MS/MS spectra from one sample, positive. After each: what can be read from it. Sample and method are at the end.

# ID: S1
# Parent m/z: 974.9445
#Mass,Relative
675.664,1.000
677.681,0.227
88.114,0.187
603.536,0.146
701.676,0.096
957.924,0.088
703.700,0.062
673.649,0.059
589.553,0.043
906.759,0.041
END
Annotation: Ion formula probably C63H124NO5+. RT = 12.1 min.
Peaks: 957.924 C63H121O5+ (loss of NH3); 703.700 C47H91O3+; 677.681 C45H89O3+; 675.664 C45H87O3+; 673.649 C45H85O3+; 589.553 C39H73O3+

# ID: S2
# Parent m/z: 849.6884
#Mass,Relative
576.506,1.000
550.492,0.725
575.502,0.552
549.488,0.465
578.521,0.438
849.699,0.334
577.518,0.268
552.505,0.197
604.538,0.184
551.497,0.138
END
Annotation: Ion formula probably C53H94NaO6+. This ion alone may not settle the call. RT = 12.1 min

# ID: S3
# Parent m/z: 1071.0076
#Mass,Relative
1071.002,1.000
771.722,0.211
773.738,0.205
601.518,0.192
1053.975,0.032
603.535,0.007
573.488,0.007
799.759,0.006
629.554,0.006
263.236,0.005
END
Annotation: Ion C69H132NO6+, likely [M+NH4]+ of C69H128O6; structure open. RT = 12.3 min.
Peaks: 1071.002 precursor; 1053.975 C69H129O6+ (loss of NH3); 773.738 C51H97O4+; 771.722 C51H95O4+; 601.518 C39H69O4+

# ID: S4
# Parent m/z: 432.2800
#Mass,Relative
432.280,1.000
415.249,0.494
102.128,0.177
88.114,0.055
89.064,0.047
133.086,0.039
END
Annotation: Ion formula probably C18H42NO10+. The call may need more than this one scan. RT = 14.1 min

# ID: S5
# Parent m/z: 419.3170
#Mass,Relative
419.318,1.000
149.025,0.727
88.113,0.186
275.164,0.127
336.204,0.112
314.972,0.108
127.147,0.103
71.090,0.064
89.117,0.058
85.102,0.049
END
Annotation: Ion formula probably C26H43O4+. The call may need more than this one scan. RT = 15.4 min.
Candidates for C26H42O4 [M+H]+, with the chance of each: Diisononyl phthalate, CC(C)CCCCCCOC(=O)c1ccccc1C(=O)OCCCCCCC(C)C, p=0.16; Maxacalcitol, C=C1C(=CC=C2CCCC3(C)C2CCC3C(C)OCCC(C)(C)O)CC(O)CC1O, p=0.12; Bis(3,5,5-trimethylhexyl) phthalate, CC(CCOC(=O)c1ccccc1C(=O)OCCC(C)CC(C)(C)C)CC(C)(C)C, p=0.05; Dinonyl phthalate, CCCCCCCCCOC(=O)c1ccccc1C(=O)OCCCCCCCCC, p=0.04; something else, p=0.63
Peaks: 419.318 precursor; 275.164 C17H23O3+ (loss of C9H20O); 149.025 C8H5O3+; 85.102 C6H13+

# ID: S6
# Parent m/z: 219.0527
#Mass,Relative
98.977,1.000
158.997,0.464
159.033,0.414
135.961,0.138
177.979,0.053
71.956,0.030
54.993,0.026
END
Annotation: Reads as metal adduct ion. RT = 17.8 min

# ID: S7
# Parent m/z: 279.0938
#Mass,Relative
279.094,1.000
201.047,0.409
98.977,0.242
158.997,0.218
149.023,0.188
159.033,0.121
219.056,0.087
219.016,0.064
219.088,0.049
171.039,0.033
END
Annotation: Triphenylphosphine oxide, O=P(c1ccccc1)(c1ccccc1)c1ccccc1 or a close isomer (C18H15OP, [M+H]+). RT = 17.9 min

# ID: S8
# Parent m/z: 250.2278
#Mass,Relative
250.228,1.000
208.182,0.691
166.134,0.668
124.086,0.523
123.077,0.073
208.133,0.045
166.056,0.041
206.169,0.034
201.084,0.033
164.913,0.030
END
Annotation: Ion C15H28N3+, likely [M+H]+ of C15H27N3; structure open. RT = 17.9 min.
Peaks: 250.228 precursor; 208.182 C12H22N3+ (loss of C3H6); 166.134 C9H16N3+ (loss of C6H12); 124.086 C6H10N3+ (loss of C9H18)

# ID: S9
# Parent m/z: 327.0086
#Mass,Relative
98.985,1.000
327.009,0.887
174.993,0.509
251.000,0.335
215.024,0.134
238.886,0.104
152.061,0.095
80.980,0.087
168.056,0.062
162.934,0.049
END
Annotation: Ion C9H19Cl3O4P+, likely [M+H]+ of C9H18Cl3O4P; structure open. RT = 18.0 min

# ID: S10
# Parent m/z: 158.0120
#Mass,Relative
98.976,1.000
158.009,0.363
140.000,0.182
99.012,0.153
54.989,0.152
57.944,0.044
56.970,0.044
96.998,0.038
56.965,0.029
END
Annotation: Reads as inorganic or metal-containing ion. RT = 18.0 min

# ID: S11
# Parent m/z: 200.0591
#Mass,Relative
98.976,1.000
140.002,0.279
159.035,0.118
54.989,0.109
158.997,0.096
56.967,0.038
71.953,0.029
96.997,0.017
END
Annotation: Probably not a sample metabolite as such: calcium adduct ion, CaC7H14NO3+. RT = 18.0 min

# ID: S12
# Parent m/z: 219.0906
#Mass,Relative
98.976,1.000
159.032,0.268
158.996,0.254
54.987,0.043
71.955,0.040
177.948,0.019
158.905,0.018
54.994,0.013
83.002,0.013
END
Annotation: Reads as metal adduct ion. RT = 18.0 min

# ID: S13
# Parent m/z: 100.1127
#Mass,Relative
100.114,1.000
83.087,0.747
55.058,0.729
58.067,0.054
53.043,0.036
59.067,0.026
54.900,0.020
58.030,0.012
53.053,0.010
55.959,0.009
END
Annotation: Ion formula C6H14N+; adduct and structure open. RT = 18.1 min

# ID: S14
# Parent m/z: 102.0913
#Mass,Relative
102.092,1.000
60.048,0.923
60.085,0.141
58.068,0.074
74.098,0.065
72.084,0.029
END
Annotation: Ion formula probably C5H12NO+. RT = 18.1 min

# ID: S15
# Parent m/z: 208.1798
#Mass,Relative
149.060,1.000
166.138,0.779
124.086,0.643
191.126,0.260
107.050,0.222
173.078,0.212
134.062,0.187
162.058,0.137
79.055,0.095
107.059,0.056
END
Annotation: Fragments with one fitting formula: 79.055 C6H7+. Formula: undetermined. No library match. RT = 18.1 min

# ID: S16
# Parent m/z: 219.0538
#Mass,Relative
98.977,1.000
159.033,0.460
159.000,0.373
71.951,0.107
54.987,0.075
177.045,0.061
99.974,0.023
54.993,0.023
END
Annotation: Reads as metal adduct ion. RT = 18.2 min

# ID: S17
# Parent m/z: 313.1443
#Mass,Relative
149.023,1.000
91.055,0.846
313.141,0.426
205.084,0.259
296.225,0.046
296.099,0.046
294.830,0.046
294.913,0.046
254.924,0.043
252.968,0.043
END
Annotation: Tentatively Benzyl butyl phthalate, CCCCOC(=O)c1ccccc1C(=O)OCc1ccccc1 or a related isomer (C19H20O4, [M+H]+). A better scan would help confirm this. RT = 18.3 min.
Candidates for C19H20O4 [M+H]+, with the chance of each: Benzyl butyl phthalate, CCCCOC(=O)c1ccccc1C(=O)OCc1ccccc1, p=0.65; something else, p=0.35
Peaks: 313.141 precursor; 149.023 C8H5O3+ (loss of C11H16O); 91.055 C7H7+

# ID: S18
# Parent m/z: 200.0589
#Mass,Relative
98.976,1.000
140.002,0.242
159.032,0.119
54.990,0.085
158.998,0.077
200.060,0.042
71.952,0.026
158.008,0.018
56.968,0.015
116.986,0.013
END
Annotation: Probably not a sample metabolite as such: calcium adduct ion, CaC7H14NO3+. RT = 18.4 min

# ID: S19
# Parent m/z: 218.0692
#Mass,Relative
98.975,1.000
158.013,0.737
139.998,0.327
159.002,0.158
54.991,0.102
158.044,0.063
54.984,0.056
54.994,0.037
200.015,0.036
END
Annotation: Probably not a sample metabolite as such: calcium adduct ion, CaC7H16NO4+. RT = 18.4 min

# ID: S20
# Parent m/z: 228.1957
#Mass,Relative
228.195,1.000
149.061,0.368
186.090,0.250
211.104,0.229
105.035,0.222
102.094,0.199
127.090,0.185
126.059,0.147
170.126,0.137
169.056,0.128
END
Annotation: Ion formula probably C13H26NO2+. RT = 18.5 min

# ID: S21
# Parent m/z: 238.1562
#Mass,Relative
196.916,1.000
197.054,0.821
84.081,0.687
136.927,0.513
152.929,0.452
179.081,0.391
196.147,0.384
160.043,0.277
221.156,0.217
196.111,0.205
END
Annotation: Neutral losses: C2H2O to 196.147, C3H6 to 196.111. Fragments with one fitting formula: 84.081 C5H10N+. Possible markers: 84.081 (lysine or pipecolate immonium). Formula: undetermined. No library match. RT = 18.5 min

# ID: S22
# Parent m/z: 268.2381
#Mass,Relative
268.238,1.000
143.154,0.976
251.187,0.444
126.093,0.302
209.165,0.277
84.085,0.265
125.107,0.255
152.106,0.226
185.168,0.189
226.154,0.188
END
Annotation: Neutral losses: C3H9N to 209.165. Fragments with one fitting formula: 143.154 C8H19N2+, 126.093 C7H12NO+, 125.107 C7H13N2+. Formula: undetermined. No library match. RT = 18.5 min

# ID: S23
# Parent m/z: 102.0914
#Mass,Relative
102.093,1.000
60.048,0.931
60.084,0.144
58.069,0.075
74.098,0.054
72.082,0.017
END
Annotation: Ion formula probably C5H12NO+. RT = 18.5 min

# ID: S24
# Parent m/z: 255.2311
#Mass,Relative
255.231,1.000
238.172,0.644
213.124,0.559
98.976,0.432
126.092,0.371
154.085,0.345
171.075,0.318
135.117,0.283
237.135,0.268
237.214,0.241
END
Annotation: Ion formula C16H31O2+; adduct and structure open. A better scan would help confirm this. RT = 18.6 min

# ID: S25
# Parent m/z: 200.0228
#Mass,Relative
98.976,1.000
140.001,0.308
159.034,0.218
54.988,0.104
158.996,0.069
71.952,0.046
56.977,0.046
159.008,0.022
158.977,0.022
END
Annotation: Probably not a sample metabolite as such: calcium adduct ion, CaC6H10NO4+. RT = 18.6 min

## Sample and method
Method: positive ion mode
Run type: pooled QC
Dataset: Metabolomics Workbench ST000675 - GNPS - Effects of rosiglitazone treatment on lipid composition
Tags: Metabolomics Workbench, ST000675, MS analysis
Repository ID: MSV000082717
